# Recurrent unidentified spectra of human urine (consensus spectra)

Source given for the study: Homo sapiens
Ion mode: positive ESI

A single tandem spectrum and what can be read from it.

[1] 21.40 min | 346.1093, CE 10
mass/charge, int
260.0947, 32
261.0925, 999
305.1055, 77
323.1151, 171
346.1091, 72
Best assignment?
Formula candidates: C18H17FNO5+ (57% of fragment height). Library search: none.
